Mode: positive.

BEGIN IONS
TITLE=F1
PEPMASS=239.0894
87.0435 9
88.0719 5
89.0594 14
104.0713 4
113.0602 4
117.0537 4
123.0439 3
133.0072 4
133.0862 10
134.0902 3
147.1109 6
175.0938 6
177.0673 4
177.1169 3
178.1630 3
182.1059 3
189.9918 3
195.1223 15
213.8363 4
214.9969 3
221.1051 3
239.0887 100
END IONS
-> Best ion formula, uncertain: C10H16NaO5+. Another ion of the same compound would help confirm this. Retention 1.0 min.

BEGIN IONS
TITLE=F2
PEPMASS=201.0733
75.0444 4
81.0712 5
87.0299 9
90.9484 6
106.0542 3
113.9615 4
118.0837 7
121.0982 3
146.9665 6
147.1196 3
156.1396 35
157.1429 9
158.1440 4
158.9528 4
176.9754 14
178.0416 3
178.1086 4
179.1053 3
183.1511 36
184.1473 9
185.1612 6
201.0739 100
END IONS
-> Reads as inorganic or metal-containing ion. A better scan would help confirm this. Confidence 0.78. Retention 1.3 min.

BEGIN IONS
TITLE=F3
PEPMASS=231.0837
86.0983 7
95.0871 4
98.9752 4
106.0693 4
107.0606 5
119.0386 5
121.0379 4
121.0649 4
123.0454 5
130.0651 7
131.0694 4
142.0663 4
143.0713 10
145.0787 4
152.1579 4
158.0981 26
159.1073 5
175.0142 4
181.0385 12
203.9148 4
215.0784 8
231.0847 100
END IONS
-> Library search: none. No formula scored well. Fragments with one fitting formula: 121.0649 C8H9O+, 107.0606 C6H7N2+. Retention 0.9 min.

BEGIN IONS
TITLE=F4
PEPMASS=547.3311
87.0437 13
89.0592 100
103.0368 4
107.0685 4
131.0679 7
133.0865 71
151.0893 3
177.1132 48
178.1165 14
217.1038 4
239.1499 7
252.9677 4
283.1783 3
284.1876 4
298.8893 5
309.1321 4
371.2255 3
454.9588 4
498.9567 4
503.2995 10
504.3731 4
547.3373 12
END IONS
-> [M+H]+ of C24H50O13, probably dodecaethylene glycol, OCCOCCOCCOCCOCCOCCOCCOCCOCCOCCOCCOCCO. A better scan would help confirm this. Confidence 0.77. Retention 1.1 min.
Assigned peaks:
87.0437 C4H7O2+
89.0592 C4H9O2+
133.0865 C6H13O3+
547.3373 precursor
Structure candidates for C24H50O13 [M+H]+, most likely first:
dodecaethylene glycol, OCCOCCOCCOCCOCCOCCOCCOCCOCCOCCOCCOCCO 77%
OCCOCCOCCOCCOCCOCCCCOCCOCCOCCOCCOCCOO 6%
other 17%

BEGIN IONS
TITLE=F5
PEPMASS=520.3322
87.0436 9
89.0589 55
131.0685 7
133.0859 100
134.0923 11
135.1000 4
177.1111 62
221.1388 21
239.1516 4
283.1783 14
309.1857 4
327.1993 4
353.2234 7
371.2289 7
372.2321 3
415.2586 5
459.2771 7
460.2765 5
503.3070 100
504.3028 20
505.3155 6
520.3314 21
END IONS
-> [M+NH4]+ of C22H46O12, probably undecaethylene glycol, OCCOCCOCCOCCOCCOCCOCCOCCOCCOCCOCCO. Likely class: Organooxygen compounds. Confidence 0.84. Retention 0.7 min.
Assigned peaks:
87.0436 C4H7O2+
89.0589 C4H9O2+
133.0859 C6H13O3+
177.1111 C8H17O4+
221.1388 C10H21O5+
283.1783 C15H25NO4+•
460.2765 C19H42NO11+
503.3070 C22H47O12+
520.3314 precursor
Structure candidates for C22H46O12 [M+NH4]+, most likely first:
undecaethylene glycol, OCCOCCOCCOCCOCCOCCOCCOCCOCCOCCOCCO 84%
other 16%

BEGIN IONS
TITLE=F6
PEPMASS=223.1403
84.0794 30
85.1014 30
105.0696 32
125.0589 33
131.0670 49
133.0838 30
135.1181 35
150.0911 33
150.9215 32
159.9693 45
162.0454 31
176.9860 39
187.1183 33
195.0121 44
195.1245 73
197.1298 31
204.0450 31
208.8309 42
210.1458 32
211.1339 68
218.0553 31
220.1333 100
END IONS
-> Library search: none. No formula scored well. Mass differences fit 2 H2O to 187.1183. Fragments with one fitting formula: 85.1014 C6H13+. Retention 1.4 min.

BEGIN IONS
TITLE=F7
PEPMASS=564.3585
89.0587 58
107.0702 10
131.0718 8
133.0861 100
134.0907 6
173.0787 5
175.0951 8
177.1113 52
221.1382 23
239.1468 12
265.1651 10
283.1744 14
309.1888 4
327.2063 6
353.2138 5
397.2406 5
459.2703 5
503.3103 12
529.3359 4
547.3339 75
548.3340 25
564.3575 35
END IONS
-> [M+NH4]+ of C24H50O13, probably dodecaethylene glycol, OCCOCCOCCOCCOCCOCCOCCOCCOCCOCCOCCOCCO. A better scan would help confirm this. Confidence 0.78. Retention 1.0 min.
Assigned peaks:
89.0587 C4H9O2+
107.0702 C4H11O3+
133.0861 C6H13O3+
177.1113 C8H17O4+
221.1382 C10H21O5+
265.1651 C12H25O6+
283.1744 C12H27O7+
547.3339 C24H51O13+
564.3575 precursor
Structure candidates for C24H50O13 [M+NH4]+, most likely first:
dodecaethylene glycol, OCCOCCOCCOCCOCCOCCOCCOCCOCCOCCOCCOCCO 78%
other 22%

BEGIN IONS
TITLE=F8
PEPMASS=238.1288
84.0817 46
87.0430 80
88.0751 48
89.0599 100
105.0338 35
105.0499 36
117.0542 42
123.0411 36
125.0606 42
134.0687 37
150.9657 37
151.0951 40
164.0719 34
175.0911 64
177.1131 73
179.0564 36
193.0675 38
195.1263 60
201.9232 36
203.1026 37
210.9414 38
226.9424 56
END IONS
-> Best ion formula, uncertain: C9H20NO6+. Some main peaks are unassigned, so the spectrum may be mixed. Retention 0.9 min.

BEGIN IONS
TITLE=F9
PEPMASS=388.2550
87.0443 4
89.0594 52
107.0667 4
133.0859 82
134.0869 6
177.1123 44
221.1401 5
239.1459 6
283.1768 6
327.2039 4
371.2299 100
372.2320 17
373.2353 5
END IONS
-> Composition C16H38NO9+; not identified further. Confidence 0.99. Retention 0.5 min.
Assigned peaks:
89.0594 C4H9O2+
133.0859 C6H13O3+
177.1123 C8H17O4+

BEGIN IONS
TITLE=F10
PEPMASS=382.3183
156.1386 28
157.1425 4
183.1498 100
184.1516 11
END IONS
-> Best ion formula, uncertain: C20H40N5O2+. Another ion of the same compound would help confirm this. Confidence 0.60. Retention 1.4 min.
Assigned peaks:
156.1386 C9H18NO+
183.1498 C10H19N2O+

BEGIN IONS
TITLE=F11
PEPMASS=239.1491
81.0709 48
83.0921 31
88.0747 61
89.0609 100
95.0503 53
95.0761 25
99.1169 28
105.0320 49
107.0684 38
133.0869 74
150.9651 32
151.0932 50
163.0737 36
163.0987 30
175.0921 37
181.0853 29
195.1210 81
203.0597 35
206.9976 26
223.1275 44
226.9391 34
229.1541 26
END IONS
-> Composition C10H23O6+; not identified further. A better scan would help confirm this. Retention 1.2 min.

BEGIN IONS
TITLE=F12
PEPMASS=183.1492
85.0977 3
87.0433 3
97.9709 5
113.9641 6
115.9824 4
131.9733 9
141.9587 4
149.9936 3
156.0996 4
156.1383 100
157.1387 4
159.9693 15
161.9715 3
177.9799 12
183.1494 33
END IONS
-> Ion C10H19N2O+, likely [M+H]+ of C10H18N2O; structure open. A better scan would help confirm this. Confidence 0.86. Retention 1.2 min.
Assigned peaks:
156.1383 C9H18NO+
183.1494 precursor

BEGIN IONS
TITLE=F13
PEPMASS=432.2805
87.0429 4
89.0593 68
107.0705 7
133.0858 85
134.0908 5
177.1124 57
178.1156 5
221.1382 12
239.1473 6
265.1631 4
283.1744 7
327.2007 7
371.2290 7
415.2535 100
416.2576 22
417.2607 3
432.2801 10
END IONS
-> [M+NH4]+ of C18H38O10, probably Nonaethylene glycol, OCCOCCOCCOCCOCCOCCOCCOCCOCCO. Confidence 0.87. Retention 0.6 min.
Assigned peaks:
89.0593 C4H9O2+
107.0705 C4H11O3+
133.0858 C6H13O3+
177.1124 C8H17O4+
221.1382 C10H21O5+
283.1744 C12H27O7+
327.2007 C14H31O8+
415.2535 C18H39O10+
432.2801 precursor
Structure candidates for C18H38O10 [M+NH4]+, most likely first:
Nonaethylene glycol, OCCOCCOCCOCCOCCOCCOCCOCCOCCO 87%
other 13%

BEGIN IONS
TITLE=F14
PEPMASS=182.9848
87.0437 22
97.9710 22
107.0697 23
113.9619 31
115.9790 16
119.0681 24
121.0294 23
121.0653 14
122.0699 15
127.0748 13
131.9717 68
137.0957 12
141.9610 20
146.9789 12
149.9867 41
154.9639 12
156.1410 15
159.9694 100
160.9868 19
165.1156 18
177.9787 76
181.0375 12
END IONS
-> Reads as inorganic or metal-containing ion. A better scan would help confirm this. Confidence 0.78. Retention 1.1 min.

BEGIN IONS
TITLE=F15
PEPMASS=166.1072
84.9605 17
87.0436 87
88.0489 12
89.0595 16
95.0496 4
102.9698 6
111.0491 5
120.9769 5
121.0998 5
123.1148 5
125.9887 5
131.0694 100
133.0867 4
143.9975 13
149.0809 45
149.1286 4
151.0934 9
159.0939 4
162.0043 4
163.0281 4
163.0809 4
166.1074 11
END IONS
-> Ion C6H16NO4+, likely [M+NH4]+ of C6H12O4; structure open. A better scan would help confirm this. Confidence 0.72. Retention 1.1 min.
Assigned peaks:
87.0436 C4H7O2+
89.0595 C4H9O2+
131.0694 C6H11O3+
149.0809 C6H13O4+
166.1074 precursor
Structure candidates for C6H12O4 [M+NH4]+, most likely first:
2-[2-(2-hydroxyethoxy)ethoxy]acetaldehyde, O=CCOCCOCCO 17%
2-(2-hydroxyethoxy)ethyl acetate, CC(=O)OCCOCCO 5%
other 78%

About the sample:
Species: Homo sapiens
MS platform: maXis
Preparation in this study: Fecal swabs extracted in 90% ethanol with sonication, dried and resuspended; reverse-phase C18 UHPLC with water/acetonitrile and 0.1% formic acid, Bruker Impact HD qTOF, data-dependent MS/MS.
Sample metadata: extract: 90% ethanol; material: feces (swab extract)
Dataset: AMG 500 09202016
Keywords: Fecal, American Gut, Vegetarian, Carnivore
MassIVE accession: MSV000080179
